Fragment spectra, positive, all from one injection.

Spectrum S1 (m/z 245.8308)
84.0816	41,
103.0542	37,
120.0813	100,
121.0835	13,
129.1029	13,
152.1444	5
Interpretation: No confident match or formula. RT 2.7 min.

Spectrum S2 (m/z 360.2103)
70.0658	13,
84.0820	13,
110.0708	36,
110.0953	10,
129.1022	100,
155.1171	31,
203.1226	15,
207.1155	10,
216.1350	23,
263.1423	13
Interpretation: By mass alone: 110.0708 C5H8N3+, 70.0658 C4H8N+. Commonly read as 110.0708 (histidine immonium), though other structures fit. RT 3.2 min.

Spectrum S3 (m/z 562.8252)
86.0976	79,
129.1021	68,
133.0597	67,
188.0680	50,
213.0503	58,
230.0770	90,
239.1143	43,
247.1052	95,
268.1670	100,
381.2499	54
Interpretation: Not annotated. RT 3.3 min.

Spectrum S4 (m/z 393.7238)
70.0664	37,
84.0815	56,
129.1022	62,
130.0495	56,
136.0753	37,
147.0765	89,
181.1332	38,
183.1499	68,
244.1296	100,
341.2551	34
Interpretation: By mass alone: 147.0765 C5H11N2O3+, 130.0495 C5H8NO3+, 84.0815 C5H10N+. Commonly read as 84.0815 (lysine or pipecolate immonium), though other structures fit. RT 3.4 min.

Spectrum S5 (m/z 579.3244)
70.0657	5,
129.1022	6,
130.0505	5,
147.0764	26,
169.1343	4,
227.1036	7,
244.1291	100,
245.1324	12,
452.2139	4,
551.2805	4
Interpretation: By mass alone: 147.0764 C5H11N2O3+, 130.0505 C5H8NO3+. RT 3.5 min.

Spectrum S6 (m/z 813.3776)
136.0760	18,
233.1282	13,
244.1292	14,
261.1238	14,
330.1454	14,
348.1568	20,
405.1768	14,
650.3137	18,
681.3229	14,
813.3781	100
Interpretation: Ion C38H53N8O12+, likely [M+H]+ of C38H52N8O12; structure open. Likely class: Polypeptides. RT 3.5 min.
Ranked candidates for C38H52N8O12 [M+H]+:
  CC(C)CC(NC(=O)CNC(=O)C(Cc1ccc(O)cc1)NC(=O)C(CO)NC(=O)C1CCCN1C(=O)C(N)Cc1ccc(O)cc1)C(=O)NC(CC(N)=O)C(=O)O, p=41%
  other, p=59%
Annotated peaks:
  813.3781 precursor
  650.3137 C29H44N7O10+
  261.1238 C14H17N2O3+
  244.1292 C10H18N3O4+
  233.1282 C13H17N2O2+
  136.0760 C8H10NO+

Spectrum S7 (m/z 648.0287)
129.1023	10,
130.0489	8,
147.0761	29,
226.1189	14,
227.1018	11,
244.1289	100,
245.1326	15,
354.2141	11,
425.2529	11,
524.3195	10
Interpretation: By mass alone: 147.0761 C5H11N2O3+, 129.1023 C6H13N2O+. RT 3.6 min.

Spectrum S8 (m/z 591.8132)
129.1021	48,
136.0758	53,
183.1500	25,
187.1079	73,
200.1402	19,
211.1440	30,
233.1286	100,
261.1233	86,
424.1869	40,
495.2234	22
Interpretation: By mass alone: 136.0758 C8H10NO+. Commonly read as 136.0758 (tyrosine immonium), though other structures fit. RT 3.7 min.

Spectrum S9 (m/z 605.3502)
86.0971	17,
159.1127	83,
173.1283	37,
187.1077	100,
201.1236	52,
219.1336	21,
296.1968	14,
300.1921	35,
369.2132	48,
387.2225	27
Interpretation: Tentatively CC(C)CC(NC(=O)C(CO)NC(=O)C(CC(C)C)NC(=O)C(NC(=O)C(N)CO)C(C)C)C(=O)NC(CO)C(=O)O or a related isomer (C26H48N6O10, [M+H]+). RT 3.7 min.
Ranked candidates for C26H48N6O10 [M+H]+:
  CC(C)CC(NC(=O)C(CO)NC(=O)C(CC(C)C)NC(=O)C(NC(=O)C(N)CO)C(C)C)C(=O)NC(CO)C(=O)O, p=18%
  other, p=82%
Annotated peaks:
  387.2225 C16H35O10+
  300.1921 C14H26N3O4+
  296.1968 C15H26N3O3+
  219.1336 C9H19N2O4+
  201.1236 C9H17N2O3+
  187.1077 C8H15N2O3+
  173.1283 C8H17N2O2+
  159.1127 C7H15N2O2+
  86.0971 C5H12N+

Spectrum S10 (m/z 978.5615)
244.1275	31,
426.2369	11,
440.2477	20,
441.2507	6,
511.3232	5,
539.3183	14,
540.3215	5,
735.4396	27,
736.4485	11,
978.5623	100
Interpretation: Tentative composition C45H76N11O13+. RT 3.8 min.

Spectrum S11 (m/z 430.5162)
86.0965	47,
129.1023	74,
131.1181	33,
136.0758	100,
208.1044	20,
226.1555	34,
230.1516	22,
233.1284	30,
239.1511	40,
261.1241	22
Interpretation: By mass alone: 136.0758 C8H10NO+, 131.1181 C6H15N2O+, 86.0965 C5H12N+. Commonly read as 136.0758 (tyrosine immonium), 86.0965 (leucine or isoleucine immonium), though other structures fit. RT 3.9 min.

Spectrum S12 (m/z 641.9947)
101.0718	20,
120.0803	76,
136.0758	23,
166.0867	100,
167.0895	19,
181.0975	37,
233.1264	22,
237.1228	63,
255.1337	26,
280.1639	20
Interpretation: By mass alone: 136.0758 C8H10NO+, 120.0803 C8H10N+, 101.0718 C4H9N2O+. Commonly read as 136.0758 (tyrosine immonium), 120.0803 (phenylalanine immonium), though other structures fit. RT 3.9 min.

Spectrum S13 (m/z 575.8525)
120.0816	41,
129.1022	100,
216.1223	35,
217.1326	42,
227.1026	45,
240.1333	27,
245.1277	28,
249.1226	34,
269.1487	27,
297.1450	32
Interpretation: By mass alone: 120.0816 C8H10N+. Commonly read as 120.0816 (phenylalanine immonium), though other structures fit. RT 4.0 min.

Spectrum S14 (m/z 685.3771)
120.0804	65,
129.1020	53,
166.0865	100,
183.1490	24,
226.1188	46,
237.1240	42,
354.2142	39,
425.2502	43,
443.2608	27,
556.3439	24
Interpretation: By mass alone: 120.0804 C8H10N+. Commonly read as 120.0804 (phenylalanine immonium), though other structures fit. RT 4.0 min.

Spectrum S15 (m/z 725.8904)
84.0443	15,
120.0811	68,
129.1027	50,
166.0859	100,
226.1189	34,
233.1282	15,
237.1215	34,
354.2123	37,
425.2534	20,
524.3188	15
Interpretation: By mass alone: 129.1027 C6H13N2O+, 120.0811 C8H10N+, 84.0443 C4H6NO+. Commonly read as 120.0811 (phenylalanine immonium), 84.0443 (glutamate or glutamine fragment), though other structures fit. RT 4.1 min.

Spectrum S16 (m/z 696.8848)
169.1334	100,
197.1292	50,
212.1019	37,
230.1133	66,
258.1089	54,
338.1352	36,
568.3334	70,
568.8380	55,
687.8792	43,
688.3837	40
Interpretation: No annotation. RT 4.2 min.

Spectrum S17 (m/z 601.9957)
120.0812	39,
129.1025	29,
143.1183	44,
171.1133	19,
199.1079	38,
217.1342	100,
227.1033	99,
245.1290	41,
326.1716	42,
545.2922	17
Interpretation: By mass alone: 171.1133 C8H15N2O2+, 143.1183 C7H15N2O+, 129.1025 C6H13N2O+, 120.0812 C8H10N+. Commonly read as 120.0812 (phenylalanine immonium), though other structures fit. RT 4.2 min.

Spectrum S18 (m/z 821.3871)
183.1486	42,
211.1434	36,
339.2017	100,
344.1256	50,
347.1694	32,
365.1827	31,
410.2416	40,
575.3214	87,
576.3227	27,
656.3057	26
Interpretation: Ion C37H57N8O11S+, likely [M+H]+ of C37H56N8O11S; structure open. Likely class: Carboxylic acids and derivatives. RT 4.2 min.
Ranked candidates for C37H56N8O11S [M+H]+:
  CCC(C)C(NC(=O)C1CCCN1C(=O)C(CCSC)NC(=O)C(N)CC(=O)O)C(=O)NC(CCC(N)=O)C(=O)NC(C)C(=O)NC(Cc1ccccc1)C(=O)O, p=21%
  CCC(C)C(NC(=O)C1CCCN1C(=O)C(CC(=O)O)NC(=O)C(N)CCSC)C(=O)NC(CCC(N)=O)C(=O)NC(C)C(=O)NC(Cc1ccccc1)C(=O)O (in silico), p=7%
  other, p=72%
Annotated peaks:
  410.2416 C19H32N5O5+
  211.1434 C9H17N5O+•

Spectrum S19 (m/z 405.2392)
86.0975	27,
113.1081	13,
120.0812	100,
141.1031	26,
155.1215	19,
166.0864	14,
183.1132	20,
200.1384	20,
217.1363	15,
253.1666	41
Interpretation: By mass alone: 141.1031 C7H13N2O+, 120.0812 C8H10N+, 113.1081 C6H13N2+. Commonly read as 120.0812 (phenylalanine immonium), though other structures fit. RT 4.5 min.

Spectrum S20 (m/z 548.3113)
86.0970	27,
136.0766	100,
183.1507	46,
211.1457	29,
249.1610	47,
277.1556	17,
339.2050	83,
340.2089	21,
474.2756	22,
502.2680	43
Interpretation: By mass alone: 136.0766 C8H10NO+, 86.0970 C5H12N+. Commonly read as 136.0766 (tyrosine immonium), 86.0970 (leucine or isoleucine immonium), though other structures fit. RT 4.6 min.

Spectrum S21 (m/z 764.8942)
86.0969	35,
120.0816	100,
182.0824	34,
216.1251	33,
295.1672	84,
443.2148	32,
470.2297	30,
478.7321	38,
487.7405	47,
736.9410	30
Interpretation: By mass alone: 120.0816 C8H10N+, 86.0969 C5H12N+. Commonly read as 120.0816 (phenylalanine immonium), 86.0969 (leucine or isoleucine immonium), though other structures fit. RT 4.7 min.

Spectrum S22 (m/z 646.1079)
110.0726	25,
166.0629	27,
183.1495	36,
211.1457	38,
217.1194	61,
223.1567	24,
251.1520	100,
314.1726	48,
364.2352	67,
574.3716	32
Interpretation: No confident match or formula. RT 4.7 min.

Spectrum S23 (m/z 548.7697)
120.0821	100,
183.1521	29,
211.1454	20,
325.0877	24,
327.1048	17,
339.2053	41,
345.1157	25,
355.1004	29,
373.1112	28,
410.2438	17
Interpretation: Not annotated. RT 4.7 min.

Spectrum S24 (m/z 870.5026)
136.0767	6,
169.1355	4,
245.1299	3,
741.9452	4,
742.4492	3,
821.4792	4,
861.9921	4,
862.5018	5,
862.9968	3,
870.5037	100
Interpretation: By mass alone: 136.0767 C8H10NO+. Commonly read as 136.0767 (tyrosine immonium), though other structures fit. RT 4.8 min.

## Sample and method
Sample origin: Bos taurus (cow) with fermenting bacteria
Instrument: maXis
This injection: extract: ethanol-water (19:1); method: C18 reverse phase, positive ESI, maXis Impact; material: yogurt; brand: Kroger
Dataset: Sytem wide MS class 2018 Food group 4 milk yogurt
Tags: yogurt, milk, food, GFOP
